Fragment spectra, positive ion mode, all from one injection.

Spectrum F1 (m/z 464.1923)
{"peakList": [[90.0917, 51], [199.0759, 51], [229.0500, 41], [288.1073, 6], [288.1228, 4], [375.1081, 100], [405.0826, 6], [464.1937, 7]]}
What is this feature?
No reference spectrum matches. Formula candidates: C23H30NO9+ (score 0.86, explains 72%). Assuming C23H30NO9+: fragments: 375.1081 C19H19O8+, 288.1228 C16H18NO4+, 288.1073 C12H18NO7+, 229.0500 C13H9O4+, 199.0759 C13H11O2+. CE 15.

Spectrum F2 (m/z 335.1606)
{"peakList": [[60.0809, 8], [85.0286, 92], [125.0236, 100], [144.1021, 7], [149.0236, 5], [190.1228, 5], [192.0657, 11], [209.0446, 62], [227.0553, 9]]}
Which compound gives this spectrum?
C17H23N2O5+; most likely C17H22N2O5 as [M+H]+. No structure assigned. CE 40.
Peak assignments: 209.0446: C10H9O5+ (loss of C7H14N2) | 192.0657: C10H10NO3+ (loss of C7H13NO2) | 190.1228: C12H16NO+ (loss of C5H7NO4) | 149.0236: C8H5O3+ (loss of C9H18N2O2) | 144.1021: C7H14NO2+ (loss of C10H9NO3) | 125.0236: C6H5O3+ | 85.0286: C4H5O2+ | 60.0809: C3H10N+

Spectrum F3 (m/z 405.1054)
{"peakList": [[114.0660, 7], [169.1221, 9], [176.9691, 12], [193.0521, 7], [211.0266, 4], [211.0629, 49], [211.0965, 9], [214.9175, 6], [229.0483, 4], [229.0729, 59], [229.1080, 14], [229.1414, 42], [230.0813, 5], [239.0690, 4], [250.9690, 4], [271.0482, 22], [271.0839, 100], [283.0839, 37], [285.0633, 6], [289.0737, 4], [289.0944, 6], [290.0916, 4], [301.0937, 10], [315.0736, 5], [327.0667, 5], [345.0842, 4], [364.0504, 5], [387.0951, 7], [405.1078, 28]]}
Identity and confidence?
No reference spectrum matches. Formula: undetermined. Neutral losses: C6H8O6 to 229.0729. Fragments with one fitting formula: 169.1221 C10H17O2+, 114.0660 C4H8N3O+. CE 20.

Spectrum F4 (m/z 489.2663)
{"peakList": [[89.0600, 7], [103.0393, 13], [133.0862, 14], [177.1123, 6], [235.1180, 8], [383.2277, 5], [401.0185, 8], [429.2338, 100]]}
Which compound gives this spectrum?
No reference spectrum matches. Formula: undetermined. Fragments with one fitting formula: 133.0862 C6H13O3+, 103.0393 C4H7O3+, 89.0600 C4H9O2+. CE 15.

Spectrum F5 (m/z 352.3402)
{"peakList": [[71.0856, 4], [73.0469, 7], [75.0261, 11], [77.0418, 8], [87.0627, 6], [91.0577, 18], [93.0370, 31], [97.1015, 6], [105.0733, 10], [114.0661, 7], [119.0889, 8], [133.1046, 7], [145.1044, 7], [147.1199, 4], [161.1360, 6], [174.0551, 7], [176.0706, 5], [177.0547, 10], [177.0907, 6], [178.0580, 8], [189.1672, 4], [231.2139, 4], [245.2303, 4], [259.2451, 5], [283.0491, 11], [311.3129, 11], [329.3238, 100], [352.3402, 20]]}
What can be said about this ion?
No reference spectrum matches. Formula: undetermined. Fragments with one fitting formula: 114.0661 C4H8N3O+, 97.1015 C7H13+. CE 20.

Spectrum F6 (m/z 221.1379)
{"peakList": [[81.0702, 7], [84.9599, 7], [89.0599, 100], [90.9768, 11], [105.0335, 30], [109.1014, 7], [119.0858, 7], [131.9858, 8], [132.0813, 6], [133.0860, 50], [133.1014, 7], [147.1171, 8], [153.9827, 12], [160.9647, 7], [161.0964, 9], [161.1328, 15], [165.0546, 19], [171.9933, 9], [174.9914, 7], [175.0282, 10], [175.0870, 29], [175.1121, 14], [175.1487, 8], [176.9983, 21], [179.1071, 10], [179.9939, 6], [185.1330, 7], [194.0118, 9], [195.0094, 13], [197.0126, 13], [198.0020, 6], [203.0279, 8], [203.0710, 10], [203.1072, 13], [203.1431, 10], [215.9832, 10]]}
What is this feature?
Ion formula C10H21O5+; adduct and structure open. A better scan would help confirm this. CE 20.

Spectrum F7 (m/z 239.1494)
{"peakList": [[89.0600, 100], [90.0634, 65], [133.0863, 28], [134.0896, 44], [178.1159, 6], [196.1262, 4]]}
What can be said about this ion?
Tentatively pentaethylene glycol, OCCOCCOCCOCCOCCO (C10H22O6, [M+H]+). CE 20.
Peak assignments: 133.0863: C6H13O3+ (loss of C4H10O3) | 89.0600: C4H9O2+ (loss of C6H14O4)
Chance of each structure for C10H22O6 [M+H]+: pentaethylene glycol, OCCOCCOCCOCCOCCO 0.57 | something else 0.43

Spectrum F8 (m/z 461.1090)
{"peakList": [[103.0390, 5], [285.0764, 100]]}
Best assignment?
Ion formula probably C22H21O11+. A better scan would help confirm this. CE 20.
Peak assignments: 285.0764: C16H13O5+ (loss of C6H8O6) | 103.0390: C4H7O3+

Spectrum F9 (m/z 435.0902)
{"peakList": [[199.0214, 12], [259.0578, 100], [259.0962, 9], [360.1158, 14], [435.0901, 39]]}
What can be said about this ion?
C18H20NaO11+; most likely C18H20O11 as [M+Na]+. No structure assigned. CE 20.
Peak assignments: 435.0901: C18H20NaO11+ (precursor) | 259.0962: C15H15O4+ (loss of C3H5NaO7) | 259.0578: C12H12NaO5+ (loss of C6H8O6) | 199.0214: C6H8NaO6+

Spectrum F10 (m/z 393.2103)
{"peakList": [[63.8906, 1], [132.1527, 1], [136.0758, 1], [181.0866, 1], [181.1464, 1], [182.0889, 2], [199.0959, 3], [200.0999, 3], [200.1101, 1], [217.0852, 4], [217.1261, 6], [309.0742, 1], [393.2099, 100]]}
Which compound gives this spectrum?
Ion formula C16H34NaO9+; adduct and structure open. Another ion of the same compound would help confirm this. CE 15.

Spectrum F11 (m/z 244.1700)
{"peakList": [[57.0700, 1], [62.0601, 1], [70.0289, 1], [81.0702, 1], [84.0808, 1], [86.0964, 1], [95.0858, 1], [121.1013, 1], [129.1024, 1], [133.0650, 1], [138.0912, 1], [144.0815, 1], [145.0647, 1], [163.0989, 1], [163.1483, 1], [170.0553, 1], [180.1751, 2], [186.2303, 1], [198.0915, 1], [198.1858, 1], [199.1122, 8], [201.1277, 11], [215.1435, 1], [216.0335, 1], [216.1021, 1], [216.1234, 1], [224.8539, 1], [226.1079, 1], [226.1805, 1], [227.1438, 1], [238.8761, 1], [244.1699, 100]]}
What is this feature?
Likely 3-Hydroxymorphinan, Oc1ccc2c(c1)C13CCCCC1C(C2)NCC3 (C16H21NO, [M+H]+). CE 25.
Peak assignments: 244.1699: C16H22NO+ (precursor) | 227.1438: C16H19O+ (loss of NH3) | 215.1435: C15H19O+ (loss of CH3N) | 201.1277: C14H17O+ (loss of C2H5N) | 199.1122: C14H15O+ (loss of C2H7N) | 163.1483: C12H19+ (loss of C4H3NO) | 145.0647: C10H9O+ (loss of C6H13N) | 144.0815: C10H10N+ (loss of C6H12O) | 138.0912: C8H12NO+ (loss of C8H10) | 133.0650: C9H9O+ (loss of C7H13N) | 121.1013: C9H13+ (loss of C7H9NO) | 95.0858: C7H11+ (loss of C9H11NO) | 86.0964: C5H12N+ (loss of C11H10O) | 84.0808: C5H10N+ tetrahydropyridinium (piperidine type) | 81.0702: C6H9+ (loss of C10H13NO) | 70.0289: C3H4NO+ (loss of C13H18) | 62.0601: C2H8NO+ (loss of C14H14) | 57.0700: C4H9+ (loss of C12H13NO)
Chance of each structure for C16H21NO [M+H]+: 3-Hydroxymorphinan, Oc1ccc2c(c1)C13CCCCC1C(C2)NCC3 0.77 | O=C1CC=CC2=C1CC1NCCC23CCCCC13 0.10 | Oc1ccc2c(c1)C13CCCCC1C(CCN3)C2 0.04 | something else 0.09

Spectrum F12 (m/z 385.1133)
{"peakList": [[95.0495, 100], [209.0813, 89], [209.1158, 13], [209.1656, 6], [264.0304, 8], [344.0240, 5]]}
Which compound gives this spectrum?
Ion formula probably C17H21O10+. A better scan would help confirm this. CE 20.
Peak assignments: 209.0813: C11H13O4+ (loss of C6H8O6) | 95.0495: C6H7O+

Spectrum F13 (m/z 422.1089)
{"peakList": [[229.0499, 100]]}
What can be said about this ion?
[M+NH4]+ of C19H16O10; a weak lead is O=C(O)C1OC(Oc2ccc3c(c2)oc(=O)c2ccc(O)cc23)C(O)C(O)C1O or something close to it. A better scan would help confirm this. CE 20.
Peak assignments: 229.0499: C13H9O4+ (loss of C6H11NO6)
Chance of each structure for C19H16O10 [M+NH4]+: urolithin A 8-O-glucuronide, O=C(O)C1OC(Oc2ccc3c(c2)c(=O)oc2cc(O)ccc23)C(O)C(O)C1O 0.09 | O=C(O)C1OC(Oc2ccc3c(c2)oc(=O)c2cc(O)ccc23)C(O)C(O)C1O 0.04 | O=C(O)C1OC(Oc2ccc3c(c2)oc(=O)c2ccc(O)cc23)C(O)C(O)C1O 0.03 | something else 0.84

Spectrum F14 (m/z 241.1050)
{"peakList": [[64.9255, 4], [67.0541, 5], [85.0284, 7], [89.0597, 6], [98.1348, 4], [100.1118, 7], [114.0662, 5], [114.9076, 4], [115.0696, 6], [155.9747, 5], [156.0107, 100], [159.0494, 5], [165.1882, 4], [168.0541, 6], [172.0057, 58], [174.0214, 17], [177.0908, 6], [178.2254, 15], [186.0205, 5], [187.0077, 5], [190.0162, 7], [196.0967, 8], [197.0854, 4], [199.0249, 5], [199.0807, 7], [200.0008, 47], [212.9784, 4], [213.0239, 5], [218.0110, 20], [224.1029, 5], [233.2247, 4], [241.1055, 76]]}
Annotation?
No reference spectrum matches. Formula: undetermined. Fragments with one fitting formula: 114.0662 C4H8N3O+, 89.0597 C4H9O2+, 85.0284 C4H5O2+, 67.0541 C5H7+. CE 25.

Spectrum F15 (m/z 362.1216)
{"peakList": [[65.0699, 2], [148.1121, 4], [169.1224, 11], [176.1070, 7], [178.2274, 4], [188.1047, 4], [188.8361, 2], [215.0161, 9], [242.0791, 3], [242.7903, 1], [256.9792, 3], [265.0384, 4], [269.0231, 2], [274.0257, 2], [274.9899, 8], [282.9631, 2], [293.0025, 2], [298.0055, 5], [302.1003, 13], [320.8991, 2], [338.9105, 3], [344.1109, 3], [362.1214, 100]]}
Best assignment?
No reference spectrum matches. Formula candidates: C16H21NNaO7+ (score 0.31, explains 48%); C22H20NO2S+ (score 0.14, explains 40%). Neutral losses: H2O to 344.1109, C2H4O2 to 302.1003. Fragments with one fitting formula: 169.1224 C10H17O2+, 148.1121 C10H14N+. CE 20.

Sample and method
Organism listed for the study: Homo sapiens
Dataset: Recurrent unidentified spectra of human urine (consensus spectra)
